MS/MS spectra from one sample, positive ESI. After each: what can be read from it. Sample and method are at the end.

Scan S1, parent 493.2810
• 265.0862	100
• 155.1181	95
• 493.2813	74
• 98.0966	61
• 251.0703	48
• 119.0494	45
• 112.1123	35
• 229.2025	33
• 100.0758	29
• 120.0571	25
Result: [M+H]+ of C28H36N4O4; a weak lead is O=C1C2c3cc(ccc3OC2c2ccc(O)cc2)C2CC(O)=NCCCN1CCCCNCCCN2 or something close to it. (p = 0.51). RT = 2.5 min.
Peak formulas, by exact mass: 98.0966 C6H12N+ | 100.0758 C5H10NO+ | 112.1123 C7H14N+ | 119.0494 C8H7O+ | 120.0571 C8H8O+• | 155.1181 C8H15N2O+ | 229.2025 C11H25N4O+ | 251.0703 C16H11O3+ | 265.0862 C17H13O3+ | 493.2813 C28H37N4O4+ (precursor)
Structure candidates for C28H36N4O4 [M+H]+, most likely first: 0.35 O=C1C2c3cc(ccc3OC2c2ccc(O)cc2)C2CC(O)=NCCCN1CCCCNCCCN2 | 0.12 O=C1CC2NCCCNCCCCN(CCCN1)C(=O)C=Cc1ccc(O)c(c1)Oc1ccc2cc1 | 0.11 O=C1CC2NCCCNCCCCN(CCCN1)C(=O)C1c3c(cccc32)OC1c1ccc(O)cc1 | 0.06 O=C1CC2NCCCCNCCCN(CCCN1)C(=O)C1c3cc2ccc3OC1c1ccc(O)cc1 | 0.36 something else

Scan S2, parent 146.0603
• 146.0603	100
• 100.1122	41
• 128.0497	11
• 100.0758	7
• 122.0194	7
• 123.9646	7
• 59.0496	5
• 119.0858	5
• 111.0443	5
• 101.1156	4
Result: The ion is C9H8NO+. A better scan would help confirm this. RT = 2.4 min

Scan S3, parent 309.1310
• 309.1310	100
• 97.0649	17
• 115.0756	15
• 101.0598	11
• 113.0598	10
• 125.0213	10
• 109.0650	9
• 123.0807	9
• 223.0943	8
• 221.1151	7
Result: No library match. No formula scored well. Small ions: 115.0756 C6H11O2+, 113.0598 C6H9O2+, 109.0650 C7H9O+, 101.0598 C5H9O2+, 97.0649 C6H9O+. RT = 2.4 min

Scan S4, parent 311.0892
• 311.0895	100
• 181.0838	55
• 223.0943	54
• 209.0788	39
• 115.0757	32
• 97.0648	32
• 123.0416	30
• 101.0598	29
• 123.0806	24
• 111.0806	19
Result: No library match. No formula scored well. Small ions: 115.0757 C6H11O2+, 111.0806 C7H11O+, 101.0598 C5H9O2+, 97.0648 C6H9O+. RT = 2.4 min

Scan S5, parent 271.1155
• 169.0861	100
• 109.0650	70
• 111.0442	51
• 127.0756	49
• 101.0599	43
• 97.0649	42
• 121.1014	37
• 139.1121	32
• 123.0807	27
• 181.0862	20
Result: Tentative composition C11H20NaO6+. A better scan would help confirm this. (p = 0.77). RT = 2.4 min.
Peak formulas, by exact mass: 97.0649 C6H9O+ | 101.0599 C5H9O2+ | 109.0650 C7H9O+ | 111.0442 C6H7O2+ | 127.0756 C7H11O2+ | 139.1121 C9H15O+ | 169.0861 C9H13O3+ | 181.0862 C10H13O3+ (CH7NaO3 lost)

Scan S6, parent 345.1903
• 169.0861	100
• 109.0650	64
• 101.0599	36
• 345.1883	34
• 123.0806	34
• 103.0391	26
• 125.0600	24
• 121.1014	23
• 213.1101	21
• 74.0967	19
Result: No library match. No formula scored well. Small ions: 125.0600 C7H9O2+, 109.0650 C7H9O+, 103.0391 C4H7O3+, 101.0599 C5H9O2+, 74.0967 C4H12N+. RT = 2.5 min

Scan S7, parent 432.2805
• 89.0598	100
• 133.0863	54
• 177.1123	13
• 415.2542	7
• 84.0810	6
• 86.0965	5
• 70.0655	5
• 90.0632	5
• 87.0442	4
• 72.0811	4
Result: [M+NH4]+ of C18H38O10, probably Nonaethylene glycol, OCCOCCOCCOCCOCCOCCOCCOCCOCCO. (p = 0.85). RT = 2.5 min.
Peak formulas, by exact mass: 87.0442 C4H7O2+ | 89.0598 C4H9O2+ (*CCOCCO) | 133.0863 C6H13O3+ (*CCOCCOCCO) | 177.1123 C8H17O4+ (*CCOCCOCCOCCO) | 415.2542 C18H39O10+ (NH3 lost)
Structure candidates for C18H38O10 [M+NH4]+, most likely first: 0.85 Nonaethylene glycol, OCCOCCOCCOCCOCCOCCOCCOCCOCCO | 0.15 something else

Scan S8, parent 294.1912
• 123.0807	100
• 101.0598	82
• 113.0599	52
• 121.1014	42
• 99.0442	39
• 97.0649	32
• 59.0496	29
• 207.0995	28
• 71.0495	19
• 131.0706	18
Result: Likely formula C13H24O6 ([M+NH4]+, ion C13H28NO6+). (p = 0.80). RT = 2.5 min.
Peak formulas, by exact mass: 59.0496 C3H7O+ | 71.0495 C4H7O+ | 97.0649 C6H9O+ | 99.0442 C5H7O2+ | 101.0598 C5H9O2+ | 113.0599 C6H9O2+ | 131.0706 C6H11O3+

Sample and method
Sample origin: Mus musculus
Instrument: Q Exactive
Study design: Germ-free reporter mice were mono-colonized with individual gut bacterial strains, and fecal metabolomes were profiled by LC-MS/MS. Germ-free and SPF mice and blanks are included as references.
Sample: treatment: mono-colonized with Clostridium ramosum; material: feces
Project: Mono-Colonized GF Reporter Mice
